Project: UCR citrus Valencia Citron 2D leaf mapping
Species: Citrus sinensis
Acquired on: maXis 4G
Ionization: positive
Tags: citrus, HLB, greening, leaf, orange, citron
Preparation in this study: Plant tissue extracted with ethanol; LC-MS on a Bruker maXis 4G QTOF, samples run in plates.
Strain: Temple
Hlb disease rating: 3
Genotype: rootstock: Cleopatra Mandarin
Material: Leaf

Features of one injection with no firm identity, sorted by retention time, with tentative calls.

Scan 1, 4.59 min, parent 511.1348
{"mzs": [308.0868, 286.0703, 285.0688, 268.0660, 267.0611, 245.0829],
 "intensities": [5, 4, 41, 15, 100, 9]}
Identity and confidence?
Tentative composition C28H24NaO8+. (p = 0.67).
Assigned peaks: 285.0688 = C14H14NaO5+

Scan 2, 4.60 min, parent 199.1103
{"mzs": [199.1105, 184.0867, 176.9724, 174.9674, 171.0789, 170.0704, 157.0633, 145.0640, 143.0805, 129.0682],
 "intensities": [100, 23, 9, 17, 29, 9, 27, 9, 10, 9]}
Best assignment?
Composition C14H15O+; not identified further. A better scan would help confirm this.

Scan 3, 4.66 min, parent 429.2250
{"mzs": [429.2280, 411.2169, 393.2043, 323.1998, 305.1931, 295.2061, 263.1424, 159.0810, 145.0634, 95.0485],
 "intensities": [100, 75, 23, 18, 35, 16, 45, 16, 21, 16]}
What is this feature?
Tentative composition C25H33O6+. A better scan would help confirm this. (p = 0.81).
Assigned peaks: 95.0485 = C6H7O+; 145.0634 = C10H9O+; 263.1424 = C19H19O+ loss of C6H14O5; 323.1998 = C22H27O2+ loss of C3H6O4; 393.2043 = C25H29O4+ loss of 2 H2O; 411.2169 = C25H31O5+ loss of H2O; 429.2280 = C25H33O6+ precursor

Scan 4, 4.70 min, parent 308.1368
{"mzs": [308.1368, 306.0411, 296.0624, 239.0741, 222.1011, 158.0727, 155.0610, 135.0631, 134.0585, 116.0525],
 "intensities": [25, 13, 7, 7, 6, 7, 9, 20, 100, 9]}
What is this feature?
Likely Anitrazafen, COc1ccc(-c2nnc(C)nc2-c2ccc(OC)cc2)cc1 (C18H17N3O2, [M+H]+). A better scan would help confirm this. (p = 0.72).
Assigned peaks: 134.0585 = C8H8NO+ loss of C10H10N2O; 222.1011 = C14H12N3+ loss of C4H6O2; 308.1368 = C18H18N3O2+ precursor
Chance of each structure for C18H17N3O2 [M+H]+: Anitrazafen, COc1ccc(-c2nnc(C)nc2-c2ccc(OC)cc2)cc1: 72%; not listed: 28%

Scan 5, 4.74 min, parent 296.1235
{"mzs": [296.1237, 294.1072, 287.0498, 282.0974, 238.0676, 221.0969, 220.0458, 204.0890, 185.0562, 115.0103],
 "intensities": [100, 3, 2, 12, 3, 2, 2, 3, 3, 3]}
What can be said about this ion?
Tentative composition C16H19NNaO3+. This ion alone may not settle the call.

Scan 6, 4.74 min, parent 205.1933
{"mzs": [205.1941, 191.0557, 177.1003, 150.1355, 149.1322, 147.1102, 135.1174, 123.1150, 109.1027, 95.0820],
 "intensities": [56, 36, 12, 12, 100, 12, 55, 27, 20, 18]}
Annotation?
Composition C15H25+; not identified further.

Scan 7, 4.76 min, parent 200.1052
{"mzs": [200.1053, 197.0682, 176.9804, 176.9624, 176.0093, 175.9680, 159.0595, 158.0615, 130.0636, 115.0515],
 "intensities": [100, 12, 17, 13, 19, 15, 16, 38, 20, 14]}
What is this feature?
Composition C13H14NO+; not identified further. A better scan would help confirm this.

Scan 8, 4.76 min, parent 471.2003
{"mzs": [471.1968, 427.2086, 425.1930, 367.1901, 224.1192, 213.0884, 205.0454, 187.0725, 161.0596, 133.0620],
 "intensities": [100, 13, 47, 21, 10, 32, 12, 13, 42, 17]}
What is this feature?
Likely Limonin, CC1(C)OC2CC(=O)OCC23C1CC(=O)C1(C)C3CCC2(C)C(c3ccoc3)OC(=O)C3OC321 or a close isomer (C26H30O8, [M+H]+). (p = 0.89).
Assigned peaks: 161.0596 = C10H9O2+; 187.0725 = C12H11O2+; 213.0884 = C14H13O2+; 367.1901 = C23H27O4+ loss of C3H4O4; 425.1930 = C25H29O6+ loss of CH2O2; 427.2086 = C25H31O6+ loss of CO2; 471.1968 = C26H31O8+ precursor
Chance of each structure for C26H30O8 [M+H]+: Limonin, CC1(C)OC2CC(=O)OCC23C1CC(=O)C1(C)C3CCC2(C)C(c3ccoc3)OC(=O)C3OC321: 35%; CC1(O)CC2CC(=O)OCC23C1CC(=O)C1(C)C3CCC2(C)C(c3ccoc3)OC(=O)C3OC321: 8%; CC12COC3C1C(C)(C=CC(=O)O2)C1CCC2(C)C(c4ccoc4)OC(=O)C4OC42C1(C)C3O: 7%; CC1(C)OC2CC(=O)OCC23C1CC(=O)C1(C)C3CCC2(C)C(c3ccco3)OC(=O)C3OC321: 7%; CC1(C)OC2CCC(=O)OC23C1CC(=O)C1(C)C3CCC2(C)C(c3ccoc3)OC(=O)C3OC321: 5%; not listed: 38%

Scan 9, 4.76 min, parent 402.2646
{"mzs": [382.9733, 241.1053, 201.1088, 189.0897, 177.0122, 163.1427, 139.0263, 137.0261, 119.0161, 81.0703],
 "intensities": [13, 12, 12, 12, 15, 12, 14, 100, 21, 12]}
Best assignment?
Tentative composition C24H36NO4+. (p = 0.68).
Assigned peaks: 81.0703 = C6H9+; 189.0897 = C12H13O2+; 201.1088 = C10H17O4+

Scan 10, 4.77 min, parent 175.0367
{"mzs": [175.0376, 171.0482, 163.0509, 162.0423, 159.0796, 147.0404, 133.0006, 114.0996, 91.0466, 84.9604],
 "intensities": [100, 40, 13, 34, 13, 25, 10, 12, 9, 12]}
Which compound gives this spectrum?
Mass differences fit CO to 147.0404.

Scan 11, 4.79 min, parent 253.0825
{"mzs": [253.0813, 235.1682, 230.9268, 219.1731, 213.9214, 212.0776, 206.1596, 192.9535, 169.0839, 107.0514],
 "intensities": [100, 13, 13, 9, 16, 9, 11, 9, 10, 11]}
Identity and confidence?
Tentative composition C14H14NaO3+. This ion alone may not settle the call.

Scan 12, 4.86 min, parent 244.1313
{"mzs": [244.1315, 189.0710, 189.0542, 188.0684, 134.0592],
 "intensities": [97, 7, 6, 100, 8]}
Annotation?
Ion C15H18NO2+, likely [M+H]+ of C15H17NO2; structure open. A better scan would help confirm this. (p = 0.83).
Assigned peaks: 134.0592 = C8H8NO+ loss of C7H10O; 188.0684 = C11H10NO2+ loss of C4H8; 244.1315 = C15H18NO2+ precursor

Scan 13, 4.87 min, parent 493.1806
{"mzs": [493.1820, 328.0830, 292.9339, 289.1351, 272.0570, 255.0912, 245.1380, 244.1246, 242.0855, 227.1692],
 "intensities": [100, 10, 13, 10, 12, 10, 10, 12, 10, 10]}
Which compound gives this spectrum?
Tentative composition C26H30NaO8+. This ion alone may not settle the call.

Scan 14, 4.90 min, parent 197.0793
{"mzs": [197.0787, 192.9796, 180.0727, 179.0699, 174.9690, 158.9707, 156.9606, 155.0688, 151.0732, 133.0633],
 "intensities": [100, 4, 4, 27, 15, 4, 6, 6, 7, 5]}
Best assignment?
Tentative composition C10H13O4+. (p = 0.86).
Assigned peaks: 133.0633 = C9H9O+ loss of CH2O2 + H2O; 151.0732 = C9H11O2+ loss of CH2O2; 155.0688 = C8H11O3+ loss of C2H2O; 179.0699 = C10H11O3+ loss of H2O; 197.0787 = C10H13O4+ precursor
Chance of each structure for C10H12O4 [M+H]+: Xanthoxylin, COc1cc(O)c(C(C)=O)c(OC)c1: 35%; 2',6'-Dimethoxy-4'-hydroxyacetophenone, COc1cc(O)cc(OC)c1C(C)=O: 4%; Ebracteolata cpd B, COc1cc(O)c(C)c(O)c1C(C)=O: 3%; not listed: 58%

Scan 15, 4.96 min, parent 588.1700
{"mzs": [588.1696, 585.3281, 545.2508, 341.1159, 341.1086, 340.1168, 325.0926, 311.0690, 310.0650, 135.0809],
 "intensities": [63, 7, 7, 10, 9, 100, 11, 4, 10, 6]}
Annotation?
Ion C28H30NO13+, likely [M+H]+ of C28H29NO13; structure open. A better scan would help confirm this. (p = 0.78).
Assigned peaks: 340.1168 = C19H18NO5+; 341.1159 = C23H17O3+; 588.1696 = C28H30NO13+ precursor

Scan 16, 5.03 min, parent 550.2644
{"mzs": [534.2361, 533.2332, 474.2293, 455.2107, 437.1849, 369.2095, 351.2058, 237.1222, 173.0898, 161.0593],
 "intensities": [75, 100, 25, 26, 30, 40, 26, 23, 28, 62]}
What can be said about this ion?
Tentative composition C28H40NO10+. A better scan would help confirm this. (p = 0.82).
Assigned peaks: 161.0593 = C10H9O2+; 351.2058 = C27H27+ loss of CH13NO10; 369.2095 = C16H33O9+ loss of C12H7NO; 474.2293 = C22H36NO10+ loss of C6H4; 533.2332 = C28H37O10+ loss of NH3

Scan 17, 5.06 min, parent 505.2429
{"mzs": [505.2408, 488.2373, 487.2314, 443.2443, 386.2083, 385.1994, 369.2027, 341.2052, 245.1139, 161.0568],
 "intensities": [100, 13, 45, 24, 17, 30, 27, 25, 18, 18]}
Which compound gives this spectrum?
Tentative composition C27H37O9+. (p = 0.69).
Assigned peaks: 245.1139 = C15H17O3+; 341.2052 = C22H29O3+ loss of C5H8O6; 369.2027 = C23H29O4+ loss of C4H8O5; 385.1994 = C23H29O5+ loss of C4H8O4; 487.2314 = C27H35O8+ loss of H2O; 505.2408 = C27H37O9+ precursor

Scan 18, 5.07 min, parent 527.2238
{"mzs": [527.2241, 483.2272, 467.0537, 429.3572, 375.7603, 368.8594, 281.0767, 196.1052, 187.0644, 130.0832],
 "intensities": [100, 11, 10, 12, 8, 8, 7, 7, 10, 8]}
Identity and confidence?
Composition C27H36NaO9+; not identified further. This ion alone may not settle the call.

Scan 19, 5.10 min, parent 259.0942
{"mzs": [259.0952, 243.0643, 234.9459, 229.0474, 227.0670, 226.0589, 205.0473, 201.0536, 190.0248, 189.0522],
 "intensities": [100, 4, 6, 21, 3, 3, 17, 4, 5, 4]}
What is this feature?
Ion C15H15O4+, likely [M+H]+ of C15H14O4; structure open. A better scan would help confirm this. (p = 0.74).
Assigned peaks: 189.0522 = C11H9O3+ loss of C4H6O; 201.0536 = C12H9O3+ loss of C3H6O; 205.0473 = C11H9O4+ loss of C4H6; 227.0670 = C14H11O3+ loss of CH4O; 229.0474 = C13H9O4+ loss of C2H6; 243.0643 = C14H11O4+ loss of CH4; 259.0952 = C15H15O4+ precursor

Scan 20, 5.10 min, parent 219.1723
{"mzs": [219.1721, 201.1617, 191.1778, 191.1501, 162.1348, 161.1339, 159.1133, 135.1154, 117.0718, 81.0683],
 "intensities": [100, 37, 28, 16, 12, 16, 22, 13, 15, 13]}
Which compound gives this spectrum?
Tentative composition C15H23O+.

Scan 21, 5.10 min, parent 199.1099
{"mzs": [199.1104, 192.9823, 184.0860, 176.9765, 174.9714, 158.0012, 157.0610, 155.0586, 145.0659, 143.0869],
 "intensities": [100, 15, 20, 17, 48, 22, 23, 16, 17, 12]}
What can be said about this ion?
Composition C14H15O+; not identified further. A better scan would help confirm this.

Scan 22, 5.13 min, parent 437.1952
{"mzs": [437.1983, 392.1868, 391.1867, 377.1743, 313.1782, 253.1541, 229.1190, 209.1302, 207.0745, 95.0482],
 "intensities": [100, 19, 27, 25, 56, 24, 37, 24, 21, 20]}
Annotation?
Mass differences fit CH2O2 to 391.1867. Tentative formulas, best first: C18H33N2O8S+ (score 0.26, explains 95%).

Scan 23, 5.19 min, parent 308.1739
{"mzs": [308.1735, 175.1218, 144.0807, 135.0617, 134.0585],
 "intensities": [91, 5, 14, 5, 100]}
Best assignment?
Ion C19H22N3O+, likely [M+H]+ of C19H21N3O; structure open. A better scan would help confirm this. (p = 0.85).
Assigned peaks: 134.0585 = C8H8NO+ loss of C11H14N2; 144.0807 = C10H10N+ loss of C9H12N2O; 175.1218 = C11H15N2+ loss of C8H7NO; 308.1735 = C19H22N3O+ precursor
Chance of each structure for C19H21N3O [M+H]+: Evodiamide, CNc1ccccc1C(=O)N(C)CCc1c[nH]c2ccccc12: 16%; not listed: 84%

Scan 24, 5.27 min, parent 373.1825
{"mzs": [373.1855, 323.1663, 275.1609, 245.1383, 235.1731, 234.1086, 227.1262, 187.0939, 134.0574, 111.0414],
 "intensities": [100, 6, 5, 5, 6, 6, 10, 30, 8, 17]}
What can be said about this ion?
Tentative composition C18H29O8+. A better scan would help confirm this.

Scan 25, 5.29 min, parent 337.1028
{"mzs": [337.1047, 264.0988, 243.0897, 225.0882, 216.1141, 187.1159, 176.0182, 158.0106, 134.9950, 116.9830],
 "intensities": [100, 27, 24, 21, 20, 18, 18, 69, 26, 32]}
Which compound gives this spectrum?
Tentative composition C18H18NaO5+. This ion alone may not settle the call.

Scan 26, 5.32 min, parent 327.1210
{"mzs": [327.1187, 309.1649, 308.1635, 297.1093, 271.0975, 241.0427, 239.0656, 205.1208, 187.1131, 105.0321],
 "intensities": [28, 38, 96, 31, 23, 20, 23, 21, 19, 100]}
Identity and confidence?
Tentative composition C19H19O5+. A better scan would help confirm this.

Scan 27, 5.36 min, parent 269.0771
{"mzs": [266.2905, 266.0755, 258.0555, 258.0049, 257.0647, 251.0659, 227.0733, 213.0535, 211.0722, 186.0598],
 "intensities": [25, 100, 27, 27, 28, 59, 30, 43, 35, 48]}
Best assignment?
Tentative composition C14H14NaO4+. A better scan would help confirm this. Some main peaks are unassigned, so the spectrum may be mixed.

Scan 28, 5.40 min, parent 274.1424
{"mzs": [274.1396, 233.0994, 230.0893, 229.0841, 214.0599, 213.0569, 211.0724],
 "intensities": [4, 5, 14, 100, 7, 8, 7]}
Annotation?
Composition C16H20NO3+; not identified further. A better scan would help confirm this. (p = 0.97).
Assigned peaks: 211.0724 = C14H11O2+ loss of C2H9NO; 229.0841 = C14H13O3+ loss of C2H7N; 274.1396 = C16H20NO3+ precursor

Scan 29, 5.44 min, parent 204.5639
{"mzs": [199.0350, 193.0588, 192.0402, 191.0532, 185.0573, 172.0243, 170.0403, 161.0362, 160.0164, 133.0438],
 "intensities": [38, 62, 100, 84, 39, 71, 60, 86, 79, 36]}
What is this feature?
Unknown.

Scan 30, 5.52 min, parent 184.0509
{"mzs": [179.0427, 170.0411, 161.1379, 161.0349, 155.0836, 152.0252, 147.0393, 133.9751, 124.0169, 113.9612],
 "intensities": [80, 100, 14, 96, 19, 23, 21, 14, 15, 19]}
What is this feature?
Unknown.

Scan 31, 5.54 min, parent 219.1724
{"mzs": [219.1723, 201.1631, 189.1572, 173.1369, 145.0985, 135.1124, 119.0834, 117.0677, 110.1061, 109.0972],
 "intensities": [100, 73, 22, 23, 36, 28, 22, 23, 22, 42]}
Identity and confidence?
Tentative composition C15H23O+.

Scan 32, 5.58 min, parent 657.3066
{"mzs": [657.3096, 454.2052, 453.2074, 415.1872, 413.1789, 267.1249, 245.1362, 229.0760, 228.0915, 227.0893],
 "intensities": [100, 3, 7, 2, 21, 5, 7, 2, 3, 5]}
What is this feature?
Unknown.

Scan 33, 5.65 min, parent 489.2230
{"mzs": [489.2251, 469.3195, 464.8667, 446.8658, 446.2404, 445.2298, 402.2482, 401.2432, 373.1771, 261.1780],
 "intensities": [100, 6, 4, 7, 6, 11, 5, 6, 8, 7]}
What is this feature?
Composition C28H34NaO6+; not identified further. A better scan would help confirm this.

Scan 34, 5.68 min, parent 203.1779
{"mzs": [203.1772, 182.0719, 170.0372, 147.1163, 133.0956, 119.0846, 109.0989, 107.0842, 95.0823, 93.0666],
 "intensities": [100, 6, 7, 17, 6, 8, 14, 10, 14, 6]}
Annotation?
Tentative composition C15H23+.
